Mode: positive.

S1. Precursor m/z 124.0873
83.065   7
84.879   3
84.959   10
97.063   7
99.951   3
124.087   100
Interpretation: Tentative composition C6H10N3+. This scan alone may not settle the call. RT 6.2 min.

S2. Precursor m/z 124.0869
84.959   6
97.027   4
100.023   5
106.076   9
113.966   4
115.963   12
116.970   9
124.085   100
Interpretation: Likely inorganic or metal-containing ion. (p = 0.80). RT 6.1 min.

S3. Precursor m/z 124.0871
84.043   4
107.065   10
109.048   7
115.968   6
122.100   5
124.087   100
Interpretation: Composition C6H10N3+; not identified further. This scan alone may not settle the call. RT 7.0 min.

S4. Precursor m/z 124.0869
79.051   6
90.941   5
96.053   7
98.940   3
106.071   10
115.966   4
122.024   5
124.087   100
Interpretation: Tentative composition C6H10N3+. This scan alone may not settle the call. RT 6.2 min.

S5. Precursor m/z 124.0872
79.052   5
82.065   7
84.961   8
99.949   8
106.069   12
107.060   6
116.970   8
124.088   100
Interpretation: Ion C6H10N3+, likely [M+H]+ of C6H9N3; structure open. RT 6.1 min.

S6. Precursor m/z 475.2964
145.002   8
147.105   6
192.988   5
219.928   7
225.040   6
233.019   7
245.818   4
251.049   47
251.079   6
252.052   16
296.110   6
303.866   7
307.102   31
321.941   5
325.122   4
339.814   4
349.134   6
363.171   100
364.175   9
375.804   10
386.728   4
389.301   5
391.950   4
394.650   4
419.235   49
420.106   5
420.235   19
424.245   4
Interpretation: Tentatively bis(2,4-ditert-butylphenyl) hydrogen phosphate, CC(C)(C)c1ccc(OP(=O)(O)Oc2ccc(C(C)(C)C)cc2C(C)(C)C)c(C(C)(C)C)c1 (C28H43O4P, [M+H]+). This scan alone may not settle the call. (p = 0.53). RT 6.5 min.
Structure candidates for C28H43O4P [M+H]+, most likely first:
  bis(2,4-ditert-butylphenyl) hydrogen phosphate, CC(C)(C)c1ccc(OP(=O)(O)Oc2ccc(C(C)(C)C)cc2C(C)(C)C)c(C(C)(C)C)c1: 53%
  bis(3,5-ditert-butylphenyl) hydrogen phosphate, CC(C)(C)c1cc(OP(=O)(O)Oc2cc(C(C)(C)C)cc(C(C)(C)C)c2)cc(C(C)(C)C)c1: 3%
  other: 44%
Peak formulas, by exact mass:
  419.235 C24H36O4P+ loss of C4H8
  363.171 C20H28O4P+

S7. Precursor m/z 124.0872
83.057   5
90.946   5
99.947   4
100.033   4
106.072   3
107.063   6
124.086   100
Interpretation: Ion C6H10N3+, likely [M+H]+ of C6H9N3; structure open. RT 6.2 min.

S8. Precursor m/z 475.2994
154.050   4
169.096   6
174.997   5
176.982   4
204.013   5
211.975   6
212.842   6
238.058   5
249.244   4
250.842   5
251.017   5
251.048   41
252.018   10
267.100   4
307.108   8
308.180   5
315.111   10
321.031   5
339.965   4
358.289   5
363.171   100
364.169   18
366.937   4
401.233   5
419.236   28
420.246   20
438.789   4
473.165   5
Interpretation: Tentatively bis(2,4-ditert-butylphenyl) hydrogen phosphate, CC(C)(C)c1ccc(OP(=O)(O)Oc2ccc(C(C)(C)C)cc2C(C)(C)C)c(C(C)(C)C)c1 (C28H43O4P, [M+H]+). This scan alone may not settle the call. (p = 0.52). RT 6.5 min.
Structure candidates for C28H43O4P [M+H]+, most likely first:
  bis(2,4-ditert-butylphenyl) hydrogen phosphate, CC(C)(C)c1ccc(OP(=O)(O)Oc2ccc(C(C)(C)C)cc2C(C)(C)C)c(C(C)(C)C)c1: 52%
  bis(3,5-ditert-butylphenyl) hydrogen phosphate, CC(C)(C)c1cc(OP(=O)(O)Oc2cc(C(C)(C)C)cc(C(C)(C)C)c2)cc(C(C)(C)C)c1: 3%
  other: 45%
Peak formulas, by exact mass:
  419.236 C24H36O4P+ loss of C4H8
  363.171 C20H28O4P+
  307.108 C16H20O4P+

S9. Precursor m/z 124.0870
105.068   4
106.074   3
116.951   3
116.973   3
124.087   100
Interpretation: Ion C6H10N3+, likely [M+H]+ of C6H9N3; structure open. RT 6.6 min.

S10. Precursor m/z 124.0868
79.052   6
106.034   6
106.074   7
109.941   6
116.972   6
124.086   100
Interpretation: Tentative composition C6H10N3+. RT 6.3 min.

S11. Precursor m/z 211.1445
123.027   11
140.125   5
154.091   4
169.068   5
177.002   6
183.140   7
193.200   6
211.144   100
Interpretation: Tentative composition C11H19N2O2+. This scan alone may not settle the call. RT 6.8 min.

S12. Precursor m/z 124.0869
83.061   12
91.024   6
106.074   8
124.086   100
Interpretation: Composition C6H10N3+; not identified further. RT 6.7 min.

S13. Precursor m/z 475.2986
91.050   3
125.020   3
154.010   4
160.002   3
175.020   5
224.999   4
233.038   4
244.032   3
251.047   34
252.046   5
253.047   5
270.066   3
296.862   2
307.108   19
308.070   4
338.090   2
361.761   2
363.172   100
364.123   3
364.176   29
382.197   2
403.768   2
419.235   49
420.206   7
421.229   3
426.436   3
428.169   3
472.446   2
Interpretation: Ion C28H44O4P+, likely [M+H]+ of C28H43O4P; structure open. Likely class: Organic phosphoric acids and derivatives. (p = 0.86). RT 6.5 min.
Structure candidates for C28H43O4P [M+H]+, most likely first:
  bis(2,4-ditert-butylphenyl) hydrogen phosphate, CC(C)(C)c1ccc(OP(=O)(O)Oc2ccc(C(C)(C)C)cc2C(C)(C)C)c(C(C)(C)C)c1: 30%
  bis(2,6-ditert-butylphenyl) hydrogen phosphate, CC(C)(C)c1cccc(C(C)(C)C)c1OP(=O)(O)Oc1c(C(C)(C)C)cccc1C(C)(C)C: 7%
  CC(C)(C)CC(C)(C)c1ccc(OP(=O)(O)Oc2ccc(C(C)(C)CC(C)(C)C)cc2)cc1: 4%
  bis(3,5-ditert-butylphenyl) hydrogen phosphate, CC(C)(C)c1cc(OP(=O)(O)Oc2cc(C(C)(C)C)cc(C(C)(C)C)c2)cc(C(C)(C)C)c1: 3%
  other: 56%
Peak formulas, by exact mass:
  419.235 C24H36O4P+ loss of C4H8
  363.172 C20H28O4P+
  307.108 C16H20O4P+

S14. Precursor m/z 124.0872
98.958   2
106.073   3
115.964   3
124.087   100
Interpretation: Composition C6H10N3+; not identified further. This scan alone may not settle the call. RT 6.5 min.

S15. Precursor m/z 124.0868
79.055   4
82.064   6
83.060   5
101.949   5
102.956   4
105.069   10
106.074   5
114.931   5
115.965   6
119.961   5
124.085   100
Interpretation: Tentative composition C6H10N3+. RT 6.4 min.

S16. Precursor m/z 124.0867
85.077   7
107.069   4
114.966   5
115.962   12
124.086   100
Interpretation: Tentative composition C6H10N3+. RT 6.2 min.

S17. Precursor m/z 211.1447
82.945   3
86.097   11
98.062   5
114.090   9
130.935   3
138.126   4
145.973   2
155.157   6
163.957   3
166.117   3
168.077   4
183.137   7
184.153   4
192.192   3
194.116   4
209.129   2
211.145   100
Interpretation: [M+H]+ of C11H18N2O2; a weak lead is Cyclo(proline-leucine), CC(C)CC1NC(=O)C2CCCN2C1=O or something close to it. RT 6.8 min.

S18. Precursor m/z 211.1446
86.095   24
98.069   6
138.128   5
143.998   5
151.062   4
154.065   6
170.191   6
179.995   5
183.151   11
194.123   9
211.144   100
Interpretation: Ion C11H19N2O2+, likely [M+H]+ of C11H18N2O2; structure open. RT 6.8 min.

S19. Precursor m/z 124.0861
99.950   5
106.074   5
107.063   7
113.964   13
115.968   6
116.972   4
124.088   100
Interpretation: Composition C6H10N3+; not identified further. This scan alone may not settle the call. RT 6.2 min.

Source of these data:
MS platform: maXis
Study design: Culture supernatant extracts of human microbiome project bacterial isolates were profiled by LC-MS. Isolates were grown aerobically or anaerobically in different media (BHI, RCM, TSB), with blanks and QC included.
Run type: blank
Method: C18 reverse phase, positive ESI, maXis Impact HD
Data set: HMP cultures full set
Repository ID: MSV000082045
